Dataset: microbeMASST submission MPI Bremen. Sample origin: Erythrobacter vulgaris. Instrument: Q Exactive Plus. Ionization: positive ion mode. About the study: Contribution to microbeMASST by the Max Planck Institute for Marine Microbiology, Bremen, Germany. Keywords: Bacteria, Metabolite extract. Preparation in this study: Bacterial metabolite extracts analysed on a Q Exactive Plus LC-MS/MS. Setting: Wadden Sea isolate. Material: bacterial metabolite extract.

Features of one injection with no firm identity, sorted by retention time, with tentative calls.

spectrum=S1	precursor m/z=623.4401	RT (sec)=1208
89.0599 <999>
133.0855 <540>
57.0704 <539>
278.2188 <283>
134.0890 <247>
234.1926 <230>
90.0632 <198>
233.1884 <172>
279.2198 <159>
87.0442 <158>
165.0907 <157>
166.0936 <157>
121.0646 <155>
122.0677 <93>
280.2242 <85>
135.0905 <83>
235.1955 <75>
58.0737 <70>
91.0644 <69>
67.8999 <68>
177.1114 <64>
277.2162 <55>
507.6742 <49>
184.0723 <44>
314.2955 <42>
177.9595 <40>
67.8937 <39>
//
By mass alone: 133.0855 C6H13O3+, 121.0646 C8H9O+, 89.0599 C4H9O2+, 87.0442 C4H7O2+, 57.0704 C4H9+. Often a marker: 133.0855 (polyethylene glycol unit), 89.0599 (polyethylene glycol unit); isomers are possible.

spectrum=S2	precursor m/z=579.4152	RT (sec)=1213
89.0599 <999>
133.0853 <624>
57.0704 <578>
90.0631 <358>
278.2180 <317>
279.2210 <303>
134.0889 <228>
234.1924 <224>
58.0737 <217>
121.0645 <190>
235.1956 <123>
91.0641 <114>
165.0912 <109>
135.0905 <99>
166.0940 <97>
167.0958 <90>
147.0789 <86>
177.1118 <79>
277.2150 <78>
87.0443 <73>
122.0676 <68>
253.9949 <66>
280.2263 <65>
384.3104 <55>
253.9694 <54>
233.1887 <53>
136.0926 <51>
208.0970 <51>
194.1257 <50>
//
By mass alone: 165.0912 C10H13O2+, 121.0645 C8H9O+, 89.0599 C4H9O2+, 87.0443 C4H7O2+, 57.0704 C4H9+. Often a marker: 89.0599 (polyethylene glycol unit); isomers are possible.

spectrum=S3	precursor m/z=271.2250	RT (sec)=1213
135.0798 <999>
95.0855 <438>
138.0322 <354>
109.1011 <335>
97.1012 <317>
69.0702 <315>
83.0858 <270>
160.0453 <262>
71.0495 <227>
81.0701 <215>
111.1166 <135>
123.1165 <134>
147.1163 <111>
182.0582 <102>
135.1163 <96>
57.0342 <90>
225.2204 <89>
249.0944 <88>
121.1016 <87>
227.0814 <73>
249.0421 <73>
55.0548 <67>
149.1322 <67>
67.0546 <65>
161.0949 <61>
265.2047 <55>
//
Likely formula C16H30O3 ([M+H]+, ion C16H31O3+). (p = 0.84).
Peaks:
  55.0548 = C4H7+
  57.0342 = C3H5O+
  67.0546 = C5H7+
  69.0702 = C5H9+
  71.0495 = C4H7O+
  81.0701 = C6H9+
  83.0858 = C6H11+
  95.0855 = C7H11+
  97.1012 = C7H13+
  109.1011 = C8H13+
  111.1166 = C8H15+
  121.1016 = C9H13+
  123.1165 = C9H15+
  135.0798 = C9H11O+
  135.1163 = C10H15+
  147.1163 = C11H15+
  149.1322 = C11H17+
  225.2204 = C15H29O+ (CH2O2 lost)

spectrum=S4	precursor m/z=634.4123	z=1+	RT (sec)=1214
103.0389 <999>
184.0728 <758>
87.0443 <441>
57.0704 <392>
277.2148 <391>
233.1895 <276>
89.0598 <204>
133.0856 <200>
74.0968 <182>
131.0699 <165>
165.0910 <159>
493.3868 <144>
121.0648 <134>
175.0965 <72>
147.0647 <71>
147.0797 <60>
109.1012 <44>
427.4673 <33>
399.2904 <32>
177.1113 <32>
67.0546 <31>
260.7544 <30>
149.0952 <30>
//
By mass alone: 165.0910 C10H13O2+, 133.0856 C6H13O3+, 131.0699 C6H11O3+, 121.0648 C8H9O+, 103.0389 C4H7O3+, 89.0598 C4H9O2+, 87.0443 C4H7O2+, 74.0968 C4H12N+, 57.0704 C4H9+. Often a marker: 133.0856 (polyethylene glycol unit), 89.0598 (polyethylene glycol unit); isomers are possible.

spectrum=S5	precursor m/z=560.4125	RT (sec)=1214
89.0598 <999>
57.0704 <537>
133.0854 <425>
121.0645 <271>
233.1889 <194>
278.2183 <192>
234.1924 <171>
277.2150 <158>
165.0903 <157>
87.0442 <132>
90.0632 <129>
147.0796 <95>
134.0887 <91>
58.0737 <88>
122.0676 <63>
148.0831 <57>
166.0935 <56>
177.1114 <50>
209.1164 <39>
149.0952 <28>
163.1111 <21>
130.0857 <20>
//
[M+NH4]+ of C30H54O8; best candidate, uncertain: CCOCCOCCOCCOCCOCCOCCOCCOc1ccc(C(C)(C)CC(C)(C)C)cc1. (p = 0.53).
Peaks:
  57.0704 = C4H9+
  87.0442 = C4H7O2+
  121.0645 = C8H9O+
  147.0796 = C10H11O+
  165.0903 = C10H13O2+
  233.1889 = C16H25O+
  277.2150 = C18H29O2+
Candidates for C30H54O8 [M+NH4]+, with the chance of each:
  CCOCCOCCOCCOCCOCCOCCOCCOc1ccc(C(C)(C)CC(C)(C)C)cc1 0.53
  something else 0.47

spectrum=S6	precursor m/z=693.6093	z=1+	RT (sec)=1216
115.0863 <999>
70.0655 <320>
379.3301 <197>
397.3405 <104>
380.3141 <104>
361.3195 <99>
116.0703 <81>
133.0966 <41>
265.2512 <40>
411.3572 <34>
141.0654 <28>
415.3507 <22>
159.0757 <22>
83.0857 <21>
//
Likely formula C42H80N2O5 ([M+H]+, ion C42H81N2O5+). Likely class: Carboxylic acids and derivatives. (p = 0.98).
Peaks:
  70.0655 = C4H8N+
  115.0863 = C5H11N2O+
  116.0703 = C5H10NO2+
  133.0966 = C5H13N2O2+
  361.3195 = C23H41N2O+
  379.3301 = C23H43N2O2+
  380.3141 = C23H42NO3+
  397.3405 = C23H45N2O3+
Candidates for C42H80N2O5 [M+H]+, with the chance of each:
  CCCCCCCCCCCCCCCC(CC(=O)NC(CCCN)C(=O)O)OC(=O)CCCCCCCCCC1CC1CCCCCC 0.24
  CCCCCCCCCC=CCCCCCCCC(=O)OC(CCCCCCCCC)CCCCCCCC(=O)NC(CCCN)C(=O)O 0.03
  CCCCCCCCC=CCCCCCCCCC(=O)OC(CCCCCCCCCCCCCCC)CC(=O)NC(CCCN)C(=O)O (in silico) 0.03
  something else 0.70

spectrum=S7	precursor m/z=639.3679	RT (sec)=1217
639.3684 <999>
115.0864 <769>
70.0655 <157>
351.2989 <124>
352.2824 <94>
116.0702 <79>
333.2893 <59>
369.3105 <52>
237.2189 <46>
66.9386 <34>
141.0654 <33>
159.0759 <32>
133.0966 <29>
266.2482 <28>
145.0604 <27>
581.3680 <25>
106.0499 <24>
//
By mass alone: 116.0702 C5H10NO2+, 115.0864 C5H11N2O+, 70.0655 C4H8N+. Often a marker: 70.0655 (proline immonium); isomers are possible.

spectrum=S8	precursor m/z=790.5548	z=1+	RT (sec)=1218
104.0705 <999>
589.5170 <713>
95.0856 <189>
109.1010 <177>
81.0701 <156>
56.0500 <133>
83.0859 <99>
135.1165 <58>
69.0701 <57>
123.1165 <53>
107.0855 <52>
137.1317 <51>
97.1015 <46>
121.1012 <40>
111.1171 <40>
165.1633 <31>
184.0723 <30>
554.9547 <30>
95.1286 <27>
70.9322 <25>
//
Probably PS 36:1, C42H80NO10P, as [M+H]+. (p = 0.84).
Peaks:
  56.0500 = C3H6N+
  69.0701 = C5H9+
  81.0701 = C6H9+
  83.0859 = C6H11+
  95.0856 = C7H11+
  97.1015 = C7H13+
  104.0705 = C4H10NO2+
  107.0855 = C8H11+
  109.1010 = C8H13+
  111.1171 = C8H15+
  121.1012 = C9H13+
  123.1165 = C9H15+
  135.1165 = C10H15+
  137.1317 = C10H17+
  589.5170 = C38H69O4+

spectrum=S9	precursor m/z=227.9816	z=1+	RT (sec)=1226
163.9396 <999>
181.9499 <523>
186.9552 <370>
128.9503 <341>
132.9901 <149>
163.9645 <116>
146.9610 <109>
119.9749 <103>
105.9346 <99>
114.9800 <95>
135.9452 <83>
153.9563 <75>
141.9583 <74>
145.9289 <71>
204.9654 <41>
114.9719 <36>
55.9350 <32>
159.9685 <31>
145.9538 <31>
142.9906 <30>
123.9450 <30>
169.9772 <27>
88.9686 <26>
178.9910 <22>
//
Reads as inorganic or metal-containing ion. (p = 0.80)

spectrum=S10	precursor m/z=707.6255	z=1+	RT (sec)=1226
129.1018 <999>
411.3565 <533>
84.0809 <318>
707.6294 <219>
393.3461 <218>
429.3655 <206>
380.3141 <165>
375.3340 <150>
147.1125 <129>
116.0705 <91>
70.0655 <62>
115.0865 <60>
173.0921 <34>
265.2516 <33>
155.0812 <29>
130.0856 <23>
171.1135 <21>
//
Ion formula probably C43H83N2O5+. (p = 0.78).
Peaks:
  70.0655 = C4H8N+
  84.0809 = C5H10N+
  115.0865 = C5H11N2O+
  116.0705 = C5H10NO2+
  129.1018 = C6H13N2O+
  147.1125 = C6H15N2O2+
  380.3141 = C23H42NO3+
  393.3461 = C24H45N2O2+
  411.3565 = C24H47N2O3+
  707.6294 = C43H83N2O5+ (precursor)

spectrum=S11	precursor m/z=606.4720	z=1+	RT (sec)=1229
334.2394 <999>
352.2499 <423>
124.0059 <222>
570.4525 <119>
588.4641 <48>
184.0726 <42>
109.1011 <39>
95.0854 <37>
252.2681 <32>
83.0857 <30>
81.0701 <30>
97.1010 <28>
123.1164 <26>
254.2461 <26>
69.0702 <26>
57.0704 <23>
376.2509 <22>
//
Likely formula C33H67NO6S ([M+H]+, ion C33H68NO6S+). Likely class: Fatty Acyls. (p = 0.86).
Peaks:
  124.0059 = C2H6NO3S+
  334.2394 = C17H36NO3S+
  352.2499 = C17H38NO4S+
  570.4525 = C33H64NO4S+ (2 H2O lost)
  588.4641 = C33H66NO5S+ (H2O lost)
Candidates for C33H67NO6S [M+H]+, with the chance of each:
  CC(C)CCCCCCCCCCCC(O)C(=O)NC(CS(=O)(=O)O)C(O)CCCCCCCCCCCC(C)C (in silico) 0.07
  CCCCCCCCCCCCCCC(O)C(=O)NC(CS(=O)(=O)O)C(O)CCCCCCCCCCCCCC 0.04
  something else 0.89

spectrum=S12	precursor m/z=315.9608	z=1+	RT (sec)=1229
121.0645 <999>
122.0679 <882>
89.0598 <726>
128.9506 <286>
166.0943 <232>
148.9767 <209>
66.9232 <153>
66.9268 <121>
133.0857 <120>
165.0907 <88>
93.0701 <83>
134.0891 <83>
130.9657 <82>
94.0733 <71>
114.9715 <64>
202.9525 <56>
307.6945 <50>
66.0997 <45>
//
By mass alone: 93.0701 C7H9+, 89.0598 C4H9O2+. Often a marker: 89.0598 (polyethylene glycol unit); isomers are possible.

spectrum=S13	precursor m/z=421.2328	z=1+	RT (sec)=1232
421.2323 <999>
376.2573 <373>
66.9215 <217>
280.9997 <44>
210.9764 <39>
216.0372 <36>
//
Composition C22H38KO5+; not identified further. Another ion of the same compound would help confirm this.

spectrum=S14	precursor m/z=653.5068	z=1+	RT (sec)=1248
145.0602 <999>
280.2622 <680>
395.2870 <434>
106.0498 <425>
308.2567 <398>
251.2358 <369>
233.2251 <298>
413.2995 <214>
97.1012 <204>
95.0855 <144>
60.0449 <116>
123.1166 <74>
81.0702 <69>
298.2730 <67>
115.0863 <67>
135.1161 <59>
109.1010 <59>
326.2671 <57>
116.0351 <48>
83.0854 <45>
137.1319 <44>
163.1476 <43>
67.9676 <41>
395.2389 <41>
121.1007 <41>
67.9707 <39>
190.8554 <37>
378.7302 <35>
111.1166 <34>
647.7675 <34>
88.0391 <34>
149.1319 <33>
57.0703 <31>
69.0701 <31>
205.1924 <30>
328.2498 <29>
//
Tentatively CCCCCC=CCCCCCCCC(=O)OC(CCCCCCCC)CCCCCCCC(=O)NCC(=O)NC(CO)C(=O)O or a related isomer (C37H68N2O7, [M+H]+). Likely class: Carboxylic acids and derivatives. (p = 0.53).
Peaks:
  60.0449 = C2H6NO+
  81.0702 = C6H9+
  83.0854 = C6H11+
  95.0855 = C7H11+
  97.1012 = C7H13+
  106.0498 = C3H8NO3+
  109.1010 = C8H13+
  115.0863 = C5H11N2O+
  121.1007 = C9H13+
  123.1166 = C9H15+
  135.1161 = C10H15+
  137.1319 = C10H17+
  145.0602 = C5H9N2O3+
  163.1476 = C12H19+
  233.2251 = C17H29+
  251.2358 = C17H31O+
  280.2622 = C18H34NO+
  298.2730 = C18H36NO2+
  308.2567 = C19H34NO2+
  326.2671 = C19H36NO3+
  413.2995 = C22H41N2O5+
Candidates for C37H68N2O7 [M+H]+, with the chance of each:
  CC(C)CCCCCCCC=CCCC(=O)OC(CCCCCCCCCCCC(C)C)CC(=O)NCC(=O)NC(CO)C(=O)O 0.30
  CCCCCC=CCCCCCCCC(=O)OC(CCCCCCCC)CCCCCCCC(=O)NCC(=O)NC(CO)C(=O)O 0.08
  something else 0.62

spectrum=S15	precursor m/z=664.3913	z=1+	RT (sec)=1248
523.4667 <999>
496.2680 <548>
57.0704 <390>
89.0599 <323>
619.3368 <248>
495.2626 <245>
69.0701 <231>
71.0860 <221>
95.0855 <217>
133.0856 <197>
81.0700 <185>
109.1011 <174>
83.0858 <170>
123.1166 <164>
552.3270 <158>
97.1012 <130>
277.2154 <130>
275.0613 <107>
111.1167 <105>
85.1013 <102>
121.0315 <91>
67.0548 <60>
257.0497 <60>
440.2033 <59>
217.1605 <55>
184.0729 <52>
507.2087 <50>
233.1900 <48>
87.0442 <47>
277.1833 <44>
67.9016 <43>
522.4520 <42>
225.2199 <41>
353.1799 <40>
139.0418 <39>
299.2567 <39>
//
Losses from the precursor: C2H7N to 619.3368. By mass alone: 133.0856 C6H13O3+, 123.1166 C9H15+, 111.1167 C8H15+, 109.1011 C8H13+, 97.1012 C7H13+, 95.0855 C7H11+, 89.0599 C4H9O2+, 85.1013 C6H13+, 83.0858 C6H11+, 81.0700 C6H9+, 71.0860 C5H11+, 69.0701 C5H9+, 67.0548 C5H7+, 57.0704 C4H9+. Often a marker: 133.0856 (polyethylene glycol unit), 89.0599 (polyethylene glycol unit); isomers are possible.

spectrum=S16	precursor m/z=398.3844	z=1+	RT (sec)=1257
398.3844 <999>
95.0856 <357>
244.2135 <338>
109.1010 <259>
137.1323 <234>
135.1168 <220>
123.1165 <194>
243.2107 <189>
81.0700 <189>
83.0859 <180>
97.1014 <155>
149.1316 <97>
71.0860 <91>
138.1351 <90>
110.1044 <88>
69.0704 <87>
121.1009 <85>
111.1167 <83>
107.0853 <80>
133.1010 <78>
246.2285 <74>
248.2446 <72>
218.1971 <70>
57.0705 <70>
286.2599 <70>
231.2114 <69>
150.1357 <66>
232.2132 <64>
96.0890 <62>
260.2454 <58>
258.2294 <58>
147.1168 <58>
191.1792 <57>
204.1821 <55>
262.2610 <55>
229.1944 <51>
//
Composition C29H49+; not identified further. What was isolated is the M+1 isotope of that ion. (p = 0.95)
